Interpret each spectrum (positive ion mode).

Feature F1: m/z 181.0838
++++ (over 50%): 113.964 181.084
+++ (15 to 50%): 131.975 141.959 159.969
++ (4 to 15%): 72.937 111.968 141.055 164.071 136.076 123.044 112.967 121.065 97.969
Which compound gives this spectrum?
The ion is C8H14NaO3+. Another ion of the same compound would help confirm this. Some main peaks are unassigned, so the spectrum may be mixed. Elutes at 1.2 min.

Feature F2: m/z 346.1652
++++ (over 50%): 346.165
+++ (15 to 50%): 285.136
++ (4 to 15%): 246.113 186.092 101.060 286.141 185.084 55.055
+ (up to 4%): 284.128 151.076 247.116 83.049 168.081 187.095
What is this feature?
Tentative composition C19H24NO5+. This scan alone may not settle the call. Elutes at 1.2 min.
Fragment ions: 346.165 C19H24NO5+ (precursor); 285.136 C17H19NO3+•; 284.128 C17H18NO3+ (loss of C2H6O2); 246.113 C14H16NO3+; 186.092 C12H12NO+; 185.084 C12H11NO+•; 168.081 C12H10N+; 151.076 C9H11O2+; 101.060 C5H9O2+; 83.049 C5H7O+; 55.055 C4H7+

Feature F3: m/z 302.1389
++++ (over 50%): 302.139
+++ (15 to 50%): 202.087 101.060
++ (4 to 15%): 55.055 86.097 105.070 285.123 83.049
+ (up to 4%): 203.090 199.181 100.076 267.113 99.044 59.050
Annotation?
Tentative composition C17H20NO4+. Elutes at 1.4 min.
Fragment ions: 302.139 C17H20NO4+ (precursor); 202.087 C12H12NO2+; 105.070 C8H9+; 101.060 C5H9O2+; 100.076 C5H10NO+; 99.044 C5H7O2+; 86.097 C5H12N+; 83.049 C5H7O+; 59.050 C3H7O+; 55.055 C4H7+

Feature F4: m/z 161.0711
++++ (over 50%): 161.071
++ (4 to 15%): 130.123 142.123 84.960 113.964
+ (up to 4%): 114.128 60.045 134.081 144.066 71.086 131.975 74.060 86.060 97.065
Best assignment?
Tentative composition C9H9N2O+. This spectrum alone may not be enough to confirm it. Elutes at 1.4 min.

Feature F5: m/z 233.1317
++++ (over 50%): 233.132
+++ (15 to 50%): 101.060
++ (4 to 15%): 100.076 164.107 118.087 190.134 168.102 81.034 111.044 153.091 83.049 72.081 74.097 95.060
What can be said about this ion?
Small ions: 118.087 C5H12NO2+, 101.060 C5H9O2+, 100.076 C5H10NO+, 83.049 C5H7O+, 74.097 C4H12N+, 72.081 C4H10N+. Ranked ion formulas (unconfirmed): C10H21N2O2S+ (86% of fragment height). Elutes at 1.3 min.

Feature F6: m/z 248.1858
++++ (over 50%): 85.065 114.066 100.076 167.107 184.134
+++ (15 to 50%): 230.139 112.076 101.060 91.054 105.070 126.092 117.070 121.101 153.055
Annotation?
Tentative composition C12H26NO4+. Elutes at 1.2 min.
Fragment ions: 184.134 C10H18NO2+ (loss of C2H8O2); 167.107 C10H15O2+ (loss of C2H11NO2); 126.092 C7H12NO+; 121.101 C9H13+; 117.070 C9H9+; 112.076 C6H10NO+; 105.070 C8H9+; 101.060 C5H9O2+; 100.076 C5H10NO+; 91.054 C7H7+; 85.065 C5H9O+

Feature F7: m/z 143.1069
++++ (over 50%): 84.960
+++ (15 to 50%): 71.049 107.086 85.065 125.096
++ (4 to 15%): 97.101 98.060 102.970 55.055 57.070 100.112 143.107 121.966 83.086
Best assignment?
C8H15O2+; most likely C8H14O2 as [M+H]+. No structure assigned. Elutes at 1.1 min.
Fragment ions: 143.107 C8H15O2+ (precursor); 125.096 C8H13O+ (loss of H2O); 107.086 C8H11+ (loss of 2 H2O); 97.101 C7H13+ (loss of CH2O2); 85.065 C5H9O+ (loss of C3H6O); 83.086 C6H11+ (loss of C2H4O2); 71.049 C4H7O+ (loss of C4H8O); 57.070 C4H9+ (loss of C4H6O2); 55.055 C4H7+ (loss of C4H8O2)

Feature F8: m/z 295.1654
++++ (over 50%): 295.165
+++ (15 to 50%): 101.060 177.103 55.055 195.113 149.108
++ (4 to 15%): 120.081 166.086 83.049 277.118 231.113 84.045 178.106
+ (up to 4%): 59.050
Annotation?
[M+H]+ of C15H22N2O4; a weak lead is H-Leu-Tyr-OH, CC(C)CC(N)C(=O)NC(Cc1ccc(O)cc1)C(=O)O or something close to it. Class: Carboxylic acids and derivatives. This scan alone may not settle the call. Elutes at 1.2 min.
Fragment ions: 295.165 C15H23N2O4+ (precursor); 231.113 C13H15N2O2+ (loss of C2H8O2); 195.113 C10H15N2O2+; 177.103 C10H13N2O+; 166.086 C9H12NO2+; 149.108 C9H13N2+; 120.081 C8H10N+; 101.060 C5H9O2+; 84.045 C4H6NO+; 83.049 C5H7O+; 59.050 C3H7O+; 55.055 C4H7+
Candidates for C15H22N2O4 [M+H]+, with the chance of each: Ile-Tyr, CCC(C)C(N)C(=O)NC(Cc1ccc(O)cc1)C(=O)O, p=0.06; H-Leu-Tyr-OH, CC(C)CC(N)C(=O)NC(Cc1ccc(O)cc1)C(=O)O, p=0.04; other, p=0.90

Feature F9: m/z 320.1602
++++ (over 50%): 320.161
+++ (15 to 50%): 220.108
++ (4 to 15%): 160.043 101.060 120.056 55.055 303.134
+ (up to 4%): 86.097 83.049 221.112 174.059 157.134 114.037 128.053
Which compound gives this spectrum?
Mass differences fit NH3 to 303.134. Ranked ion formulas (unconfirmed): C16H22N3O4+ (73% of fragment height). If C16H22N3O4+: peaks explained: 303.134 C16H19N2O4+, 220.108 C11H14N3O2+, 157.134 C8H17N2O+, 120.056 C6H6N3+, 101.060 C5H9O2+, 86.097 C5H12N+, 83.049 C5H7O+, 55.055 C4H7+. Elutes at 1.1 min.

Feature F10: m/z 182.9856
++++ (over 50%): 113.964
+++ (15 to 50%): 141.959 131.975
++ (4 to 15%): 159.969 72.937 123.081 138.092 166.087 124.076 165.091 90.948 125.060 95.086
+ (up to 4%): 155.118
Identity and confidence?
Likely inorganic or metal-containing ion. Elutes at 1.4 min.

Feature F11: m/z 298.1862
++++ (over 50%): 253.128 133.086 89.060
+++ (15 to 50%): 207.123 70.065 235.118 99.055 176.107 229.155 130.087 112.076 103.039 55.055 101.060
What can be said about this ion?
Tentative composition C12H28NO7+. Elutes at 1.2 min.
Fragment ions: 253.128 C10H21O7+ (loss of C2H7N); 235.118 C10H19O6+ (loss of C2H9NO); 207.123 C9H19O5+ (loss of C3H9NO2); 133.086 C6H13O3+; 130.087 C6H12NO2+; 112.076 C6H10NO+; 103.039 C4H7O3+; 101.060 C5H9O2+; 89.060 C4H9O2+; 70.065 C4H8N+; 55.055 C4H7+

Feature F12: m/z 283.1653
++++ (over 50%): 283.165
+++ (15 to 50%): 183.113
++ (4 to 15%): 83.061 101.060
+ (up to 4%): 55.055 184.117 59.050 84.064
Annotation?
Tentative composition C14H23N2O4+. Elutes at 1.2 min.
Fragment ions: 283.165 C14H23N2O4+ (precursor); 183.113 C9H15N2O2+; 101.060 C5H9O2+; 83.061 C4H7N2+; 55.055 C4H7+
Candidates for C14H23N2O4 [M]+, with the chance of each: Cc1n(CCCCC(=O)O)cc[n+]1CCCCC(=O)O (in silico), p=0.16; other, p=0.84

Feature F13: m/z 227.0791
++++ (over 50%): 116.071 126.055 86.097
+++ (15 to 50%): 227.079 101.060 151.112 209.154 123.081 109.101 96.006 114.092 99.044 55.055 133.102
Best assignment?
[M+Na]+ of C11H12N2O2; a weak lead is Tryptophan, NC(Cc1c[nH]c2ccccc12)C(=O)O or something close to it. This scan alone may not settle the call. Elutes at 1.1 min.
Fragment ions: 227.079 C11H12N2NaO2+ (precursor); 126.055 C6H8NO2+; 123.081 C8H11O+; 116.071 C5H10NO2+; 101.060 C5H9O2+; 99.044 C5H7O2+; 96.006 C2H3NNaO2+; 55.055 C4H7+
Candidates for C11H12N2O2 [M+Na]+, with the chance of each: Tryptophan, NC(Cc1c[nH]c2ccccc12)C(=O)O, p=0.36; other, p=0.64

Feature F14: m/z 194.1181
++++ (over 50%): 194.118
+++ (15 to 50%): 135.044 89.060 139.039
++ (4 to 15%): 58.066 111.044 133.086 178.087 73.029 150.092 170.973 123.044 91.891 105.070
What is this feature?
C11H16NO2+; most likely C11H15NO2 as [M+H]+. No structure assigned. Elutes at 1.4 min.
Fragment ions: 194.118 C11H16NO2+ (precursor); 178.087 C10H12NO2+ (loss of CH4); 150.092 C9H12NO+ (loss of C2H4O); 135.044 C8H7O2+ (loss of C3H9N); 123.044 C7H7O2+ (loss of C4H9N); 111.044 C6H7O2+ (loss of C5H9N); 105.070 C8H9+ (loss of C3H7NO2); 73.029 C3H5O2+; 58.066 C3H8N+

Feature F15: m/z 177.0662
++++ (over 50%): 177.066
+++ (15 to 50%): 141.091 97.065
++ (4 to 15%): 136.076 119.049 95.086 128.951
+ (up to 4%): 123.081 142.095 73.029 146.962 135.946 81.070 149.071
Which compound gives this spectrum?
Small ions: 141.091 C8H13O2+, 97.065 C6H9O+, 95.086 C7H11+, 81.070 C6H9+, 73.029 C3H5O2+. Elutes at 1.3 min.

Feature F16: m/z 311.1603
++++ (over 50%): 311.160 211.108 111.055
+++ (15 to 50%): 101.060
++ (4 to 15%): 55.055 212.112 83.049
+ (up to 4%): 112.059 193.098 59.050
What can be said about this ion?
The ion is C15H23N2O5+. This scan alone may not settle the call. Elutes at 1.2 min.
Fragment ions: 311.160 C15H23N2O5+ (precursor); 211.108 C10H15N2O3+; 111.055 C5H7N2O+; 101.060 C5H9O2+; 83.049 C5H7O+; 55.055 C4H7+

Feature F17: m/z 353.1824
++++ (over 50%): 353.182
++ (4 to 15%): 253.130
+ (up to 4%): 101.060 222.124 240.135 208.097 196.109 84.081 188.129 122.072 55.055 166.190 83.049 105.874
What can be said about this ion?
Ranked ion formulas (unconfirmed): C16H25N4O5+ (83% of fragment height). The first would be C16H24N4O5 as [M+H]+. If C16H25N4O5+: fragments: 253.130 C11H17N4O3+, 240.135 C11H18N3O3+, 222.124 C11H16N3O2+, 208.097 C11H14NO3+, 196.109 C9H14N3O2+, 188.129 C9H18NO3+, 122.072 C6H8N3+, 101.060 C5H9O2+, 84.081 C5H10N+, 83.049 C5H7O+, 55.055 C4H7+. Elutes at 1.2 min.

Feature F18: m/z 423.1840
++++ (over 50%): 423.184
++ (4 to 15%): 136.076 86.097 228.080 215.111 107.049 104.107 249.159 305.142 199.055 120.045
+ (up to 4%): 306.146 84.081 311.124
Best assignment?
Small ions: 136.076 C8H10NO+, 107.049 C7H7O+, 104.107 C5H14NO+, 86.097 C5H12N+, 84.081 C5H10N+. Elutes at 1.2 min.

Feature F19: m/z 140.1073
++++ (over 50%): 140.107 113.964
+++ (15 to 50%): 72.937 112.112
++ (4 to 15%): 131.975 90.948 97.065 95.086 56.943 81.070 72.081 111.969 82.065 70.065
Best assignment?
The ion is C8H14NO+. Another ion of the same compound would help confirm this. Elutes at 1.1 min.

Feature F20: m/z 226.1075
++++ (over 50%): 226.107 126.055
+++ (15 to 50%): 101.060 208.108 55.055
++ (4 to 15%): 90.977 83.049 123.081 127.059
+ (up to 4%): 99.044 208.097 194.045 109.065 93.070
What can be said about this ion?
C11H16NO4+; most likely C11H15NO4 as [M+H]+. No structure assigned. Elutes at 1.4 min.
Fragment ions: 226.107 C11H16NO4+ (precursor); 208.097 C11H14NO3+ (loss of H2O); 126.055 C6H8NO2+; 123.081 C8H11O+; 101.060 C5H9O2+; 99.044 C5H7O2+; 83.049 C5H7O+; 55.055 C4H7+
Candidates for C11H15NO4 [M+H]+, with the chance of each: 5-(3-hydroxy-2-methyl-4-oxo-1-pyridinyl)pentanoic acid, Cc1c(O)c(=O)ccn1CCCCC(=O)O, p=0.17; other, p=0.83

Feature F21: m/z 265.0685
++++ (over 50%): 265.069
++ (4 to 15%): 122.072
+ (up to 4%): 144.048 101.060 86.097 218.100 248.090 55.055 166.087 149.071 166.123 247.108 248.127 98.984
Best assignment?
Small ions: 122.072 C6H8N3+, 101.060 C5H9O2+, 86.097 C5H12N+, 55.055 C4H7+. Elutes at 1.4 min.

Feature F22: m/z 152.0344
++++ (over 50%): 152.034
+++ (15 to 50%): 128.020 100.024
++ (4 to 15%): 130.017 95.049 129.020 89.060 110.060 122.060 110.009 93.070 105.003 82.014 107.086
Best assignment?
Small ions: 89.060 C4H9O2+. Elutes at 1.4 min.

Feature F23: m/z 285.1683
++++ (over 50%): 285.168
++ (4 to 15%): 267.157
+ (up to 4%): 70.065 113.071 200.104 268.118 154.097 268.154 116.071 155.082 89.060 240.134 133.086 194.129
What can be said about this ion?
Mass differences fit H2O to 267.157. Small ions: 154.097 C7H12N3O+, 133.086 C6H13O3+, 113.071 C5H9N2O+, 89.060 C4H9O2+, 70.065 C4H8N+. Ranked ion formulas (unconfirmed): C11H21N6O3+ (81% of fragment height). Elutes at 1.1 min.

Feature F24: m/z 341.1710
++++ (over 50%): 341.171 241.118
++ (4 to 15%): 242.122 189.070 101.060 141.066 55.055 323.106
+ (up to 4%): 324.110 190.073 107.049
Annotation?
Ranked ion formulas (unconfirmed): C16H25N2O6+ (67% of fragment height). The first would be C16H24N2O6 as [M+H]+. If C16H25N2O6+: assigned ions: 241.118 C11H17N2O4+, 141.066 C6H9N2O2+, 101.060 C5H9O2+, 55.055 C4H7+. Elutes at 1.2 min.

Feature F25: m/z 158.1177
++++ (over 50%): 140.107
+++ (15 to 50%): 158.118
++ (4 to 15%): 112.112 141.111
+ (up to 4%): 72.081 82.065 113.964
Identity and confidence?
The ion is C8H16NO2+. This scan alone may not settle the call. Elutes at 1.1 min.
Fragment ions: 158.118 C8H16NO2+ (precursor); 140.107 C8H14NO+ (loss of H2O); 112.112 C7H14N+ (loss of CH2O2)

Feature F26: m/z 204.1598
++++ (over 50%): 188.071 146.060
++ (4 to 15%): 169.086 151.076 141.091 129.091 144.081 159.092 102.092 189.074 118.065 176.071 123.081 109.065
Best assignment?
Tentative composition C10H22NO3+. This spectrum alone may not be enough to confirm it. Some main peaks are unassigned, so the spectrum may be mixed. Elutes at 1.2 min.

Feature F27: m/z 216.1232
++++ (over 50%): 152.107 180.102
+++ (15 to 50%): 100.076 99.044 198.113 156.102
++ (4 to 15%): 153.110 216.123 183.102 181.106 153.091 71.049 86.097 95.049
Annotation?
[M+H]+ of C10H17NO4; best candidate, uncertain: 3-methyl-2-(4-oxopentanoylamino)butanoic acid, CC(=O)CCC(=O)NC(C(=O)O)C(C)C. Elutes at 1.1 min.
Fragment ions: 216.123 C10H18NO4+ (precursor); 198.113 C10H16NO3+ (loss of H2O); 180.102 C10H14NO2+ (loss of 2 H2O); 156.102 C8H14NO2+ (loss of C2H4O2); 153.091 C9H13O2+ (loss of CH5NO2); 152.107 C9H14NO+ (loss of CH2O2 + H2O); 100.076 C5H10NO+; 99.044 C5H7O2+; 95.049 C6H7O+; 86.097 C5H12N+; 71.049 C4H7O+
Candidates for C10H17NO4 [M+H]+, with the chance of each: 3-methyl-2-(4-oxopentanoylamino)butanoic acid, CC(=O)CCC(=O)NC(C(=O)O)C(C)C, p=0.64; other, p=0.36

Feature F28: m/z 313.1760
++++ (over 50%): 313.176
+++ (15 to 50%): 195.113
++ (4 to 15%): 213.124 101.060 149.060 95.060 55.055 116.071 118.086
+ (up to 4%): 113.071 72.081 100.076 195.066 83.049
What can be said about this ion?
Tentative composition C15H25N2O5+. Another ion of the same compound would help confirm this. Elutes at 1.2 min.
Fragment ions: 313.176 C15H25N2O5+ (precursor); 213.124 C10H17N2O3+; 195.113 C10H15N2O2+; 195.066 C10H11O4+; 149.060 C9H9O2+; 118.086 C5H12NO2+; 116.071 C5H10NO2+; 113.071 C5H9N2O+; 101.060 C5H9O2+; 100.076 C5H10NO+; 95.060 C5H7N2+; 83.049 C5H7O+; 72.081 C4H10N+; 55.055 C4H7+

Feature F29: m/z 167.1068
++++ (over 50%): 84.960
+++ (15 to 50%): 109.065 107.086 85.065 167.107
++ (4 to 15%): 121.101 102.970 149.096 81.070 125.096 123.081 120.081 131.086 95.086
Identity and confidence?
Mass differences fit H2O to 149.096, C2H2O to 125.096, CH2O2 to 121.101, C2H4O2 to 107.086. Small ions: 149.096 C10H13O+, 125.096 C8H13O+, 123.081 C8H11O+, 121.101 C9H13+, 120.081 C8H10N+, 109.065 C7H9O+, 107.086 C8H11+, 95.086 C7H11+, 85.065 C5H9O+, 81.070 C6H9+. Elutes at 1.1 min.

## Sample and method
Organism: Homo sapiens
Mass spectrometer: Q Exactive
Study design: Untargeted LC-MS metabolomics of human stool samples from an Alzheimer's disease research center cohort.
Material: stool
Dataset: U19 Stanford ADRC Samples
Keywords: metabolomics, stool samples
